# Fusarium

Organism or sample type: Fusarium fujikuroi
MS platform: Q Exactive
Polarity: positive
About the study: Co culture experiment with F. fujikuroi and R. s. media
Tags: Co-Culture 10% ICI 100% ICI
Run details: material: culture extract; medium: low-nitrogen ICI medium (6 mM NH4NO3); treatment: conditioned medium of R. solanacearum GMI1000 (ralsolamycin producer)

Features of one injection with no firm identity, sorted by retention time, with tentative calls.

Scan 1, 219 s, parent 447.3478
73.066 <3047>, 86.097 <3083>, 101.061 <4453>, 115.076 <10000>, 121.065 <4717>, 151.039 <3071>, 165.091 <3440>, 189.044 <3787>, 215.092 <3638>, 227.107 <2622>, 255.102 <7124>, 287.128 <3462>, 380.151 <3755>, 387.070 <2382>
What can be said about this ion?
Small ions: 121.065 C8H9O+, 115.076 C6H11O2+, 101.061 C5H9O2+, 86.097 C5H12N+. Often a marker: 86.097 (leucine or isoleucine immonium); isomers are possible.

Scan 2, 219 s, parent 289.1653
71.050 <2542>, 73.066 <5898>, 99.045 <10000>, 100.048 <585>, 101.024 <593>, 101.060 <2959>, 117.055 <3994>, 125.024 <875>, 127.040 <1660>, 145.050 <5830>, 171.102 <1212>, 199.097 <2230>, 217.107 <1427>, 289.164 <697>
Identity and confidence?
Best ion formula, uncertain: C14H25O6+.
Assigned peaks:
- 289.164 C14H25O6+ precursor
- 217.107 C10H17O5+ (C4H8O lost)
- 199.097 C10H15O4+ (C4H10O2 lost)
- 171.102 C9H15O3+
- 145.050 C6H9O4+
- 127.040 C6H7O3+
- 125.024 C6H5O3+
- 117.055 C5H9O3+
- 101.060 C5H9O2+
- 101.024 C4H5O3+
- 99.045 C5H7O2+
- 73.066 C4H9O+
- 71.050 C4H7O+

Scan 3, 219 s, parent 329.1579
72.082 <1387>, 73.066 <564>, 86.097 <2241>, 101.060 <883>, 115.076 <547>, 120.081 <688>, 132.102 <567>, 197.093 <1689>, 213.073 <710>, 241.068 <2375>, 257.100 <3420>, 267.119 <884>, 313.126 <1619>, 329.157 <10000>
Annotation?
Small ions: 132.102 C6H14NO2+, 120.081 C8H10N+, 115.076 C6H11O2+, 101.060 C5H9O2+, 86.097 C5H12N+, 73.066 C4H9O+. Often a marker: 120.081 (phenylalanine immonium), 86.097 (leucine or isoleucine immonium); isomers are possible.

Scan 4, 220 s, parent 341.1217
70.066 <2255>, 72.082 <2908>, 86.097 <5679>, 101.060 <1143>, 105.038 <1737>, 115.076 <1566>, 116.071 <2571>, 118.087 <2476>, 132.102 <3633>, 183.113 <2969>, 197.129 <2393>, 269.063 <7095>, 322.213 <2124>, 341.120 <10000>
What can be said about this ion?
Small ions: 132.102 C6H14NO2+, 118.087 C5H12NO2+, 116.071 C5H10NO2+, 115.076 C6H11O2+, 101.060 C5H9O2+, 86.097 C5H12N+. Often a marker: 86.097 (leucine or isoleucine immonium); isomers are possible.

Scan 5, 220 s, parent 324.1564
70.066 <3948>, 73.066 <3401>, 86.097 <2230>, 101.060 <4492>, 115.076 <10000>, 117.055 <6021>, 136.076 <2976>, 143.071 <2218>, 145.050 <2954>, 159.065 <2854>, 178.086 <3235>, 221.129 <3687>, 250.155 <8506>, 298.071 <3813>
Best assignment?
Small ions: 143.071 C7H11O3+, 136.076 C8H10NO+, 117.055 C5H9O3+, 115.076 C6H11O2+, 101.060 C5H9O2+, 86.097 C5H12N+. Often a marker: 136.076 (tyrosine immonium), 86.097 (leucine or isoleucine immonium); isomers are possible. Tentative formulas, best first: C15H22N3O5+ (score 0.19, explains 80%).

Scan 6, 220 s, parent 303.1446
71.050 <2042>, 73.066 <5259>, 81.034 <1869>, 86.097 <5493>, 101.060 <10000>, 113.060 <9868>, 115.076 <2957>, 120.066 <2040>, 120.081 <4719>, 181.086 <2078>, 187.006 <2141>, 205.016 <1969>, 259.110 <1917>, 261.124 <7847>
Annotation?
Small ions: 120.081 C8H10N+, 120.066 C4H10NO3+, 115.076 C6H11O2+, 113.060 C6H9O2+, 101.060 C5H9O2+, 86.097 C5H12N+, 81.034 C5H5O+, 71.050 C4H7O+. Often a marker: 120.081 (phenylalanine immonium), 86.097 (leucine or isoleucine immonium); isomers are possible. Tentative formulas, best first: C15H19N4O3+ (score 0.37, explains 74%).

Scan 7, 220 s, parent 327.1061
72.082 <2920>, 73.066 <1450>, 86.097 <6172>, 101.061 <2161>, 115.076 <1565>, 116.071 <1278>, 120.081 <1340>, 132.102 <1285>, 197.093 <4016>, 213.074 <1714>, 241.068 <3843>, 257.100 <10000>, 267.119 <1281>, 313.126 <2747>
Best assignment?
Small ions: 132.102 C6H14NO2+, 120.081 C8H10N+, 116.071 C5H10NO2+, 115.076 C6H11O2+, 101.061 C5H9O2+, 86.097 C5H12N+. Often a marker: 86.097 (leucine or isoleucine immonium); isomers are possible.

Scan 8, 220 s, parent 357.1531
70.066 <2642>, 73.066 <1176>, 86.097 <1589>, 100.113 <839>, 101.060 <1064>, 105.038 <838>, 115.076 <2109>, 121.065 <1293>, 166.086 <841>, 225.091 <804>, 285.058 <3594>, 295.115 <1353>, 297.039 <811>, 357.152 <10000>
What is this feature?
Small ions: 121.065 C8H9O+, 115.076 C6H11O2+, 101.060 C5H9O2+, 100.113 C6H14N+, 86.097 C5H12N+. Often a marker: 86.097 (leucine or isoleucine immonium); isomers are possible.

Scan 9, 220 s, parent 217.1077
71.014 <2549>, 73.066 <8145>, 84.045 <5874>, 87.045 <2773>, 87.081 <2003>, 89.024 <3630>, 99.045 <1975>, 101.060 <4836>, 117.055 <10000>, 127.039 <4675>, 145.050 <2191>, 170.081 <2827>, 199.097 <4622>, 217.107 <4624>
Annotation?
Best ion formula, uncertain: C10H17O5+. The call may need more than this one scan.
Assigned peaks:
- 217.107 C10H17O5+ precursor
- 199.097 C10H15O4+ (H2O lost)
- 145.050 C6H9O4+ (C4H8O lost)
- 127.039 C6H7O3+ (C4H10O2 lost)
- 117.055 C5H9O3+
- 101.060 C5H9O2+
- 99.045 C5H7O2+
- 89.024 C3H5O3+
- 87.081 C5H11O+
- 87.045 C4H7O2+
- 73.066 C4H9O+
- 71.014 C3H3O2+

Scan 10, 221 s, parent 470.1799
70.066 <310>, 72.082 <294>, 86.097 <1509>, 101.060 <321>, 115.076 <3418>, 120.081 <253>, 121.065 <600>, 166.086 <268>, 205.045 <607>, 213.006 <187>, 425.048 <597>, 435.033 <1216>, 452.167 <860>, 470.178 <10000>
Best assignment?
Small ions: 121.065 C8H9O+, 120.081 C8H10N+, 115.076 C6H11O2+, 101.060 C5H9O2+, 86.097 C5H12N+, 72.082 C4H10N+, 70.066 C4H8N+. Often a marker: 86.097 (leucine or isoleucine immonium); isomers are possible.

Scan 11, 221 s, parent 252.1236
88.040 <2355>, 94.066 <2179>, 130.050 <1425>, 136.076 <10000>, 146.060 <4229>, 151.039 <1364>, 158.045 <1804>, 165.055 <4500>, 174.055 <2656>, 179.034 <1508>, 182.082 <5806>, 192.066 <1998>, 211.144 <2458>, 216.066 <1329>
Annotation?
[M+H]+ of C13H17NO4, probably Tyr-C4:0, CCCC(=O)NC(Cc1ccc(O)cc1)C(=O)O. Likely class: Carboxylic acids and derivatives.
Assigned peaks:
- 192.066 C10H10NO3+ (C3H8O lost)
- 182.082 C9H12NO3+ (C4H6O lost)
- 179.034 C9H7O4+ (C4H11N lost)
- 174.055 C10H8NO2+ (C3H10O2 lost)
- 165.055 C9H9O3+ (C4H9NO lost)
- 158.045 C6H8NO4+ (C7H10 lost)
- 151.039 C8H7O3+
- 146.060 C9H8NO+
- 136.076 C8H10NO+ tyrosine immonium
- 130.050 C5H8NO3+
- 94.066 C6H8N+
- 88.040 C3H6NO2+
Structure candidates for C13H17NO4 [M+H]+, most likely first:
- Tyr-C4:0, CCCC(=O)NC(Cc1ccc(O)cc1)C(=O)O, p=0.75
- CC(C)C(=O)NC(Cc1ccc(O)cc1)C(=O)O, p=0.07
- none of these, p=0.18

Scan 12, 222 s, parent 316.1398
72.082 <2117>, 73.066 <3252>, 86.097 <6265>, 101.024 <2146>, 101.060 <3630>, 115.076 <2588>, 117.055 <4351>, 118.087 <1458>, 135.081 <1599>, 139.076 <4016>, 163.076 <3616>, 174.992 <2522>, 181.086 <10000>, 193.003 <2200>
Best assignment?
Small ions: 135.081 C9H11O+, 118.087 C5H12NO2+, 117.055 C5H9O3+, 115.076 C6H11O2+, 101.060 C5H9O2+, 101.024 C4H5O3+, 86.097 C5H12N+. Often a marker: 86.097 (leucine or isoleucine immonium); isomers are possible. Tentative formulas, best first: C14H22NO7+ (score 0.34, explains 80%).

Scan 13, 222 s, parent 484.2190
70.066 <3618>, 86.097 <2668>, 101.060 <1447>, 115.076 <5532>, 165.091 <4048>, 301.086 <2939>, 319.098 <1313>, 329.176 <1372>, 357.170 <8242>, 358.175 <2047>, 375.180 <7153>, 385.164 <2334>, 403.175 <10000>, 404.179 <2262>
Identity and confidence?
Small ions: 115.076 C6H11O2+, 101.060 C5H9O2+, 86.097 C5H12N+. Often a marker: 86.097 (leucine or isoleucine immonium); isomers are possible.

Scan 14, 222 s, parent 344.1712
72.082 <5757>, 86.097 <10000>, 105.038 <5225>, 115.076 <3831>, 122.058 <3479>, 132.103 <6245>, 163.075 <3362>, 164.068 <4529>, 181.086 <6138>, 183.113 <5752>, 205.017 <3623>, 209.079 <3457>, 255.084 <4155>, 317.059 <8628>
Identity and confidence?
Small ions: 132.103 C6H14NO2+, 115.076 C6H11O2+, 86.097 C5H12N+.

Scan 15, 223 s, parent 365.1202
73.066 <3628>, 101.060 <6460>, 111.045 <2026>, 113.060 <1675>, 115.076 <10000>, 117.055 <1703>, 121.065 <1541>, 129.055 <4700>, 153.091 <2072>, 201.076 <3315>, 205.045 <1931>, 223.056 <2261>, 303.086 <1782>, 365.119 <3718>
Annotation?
Small ions: 129.055 C6H9O3+, 121.065 C8H9O+, 117.055 C5H9O3+, 115.076 C6H11O2+, 113.060 C6H9O2+, 111.045 C6H7O2+, 101.060 C5H9O2+, 73.066 C4H9O+.
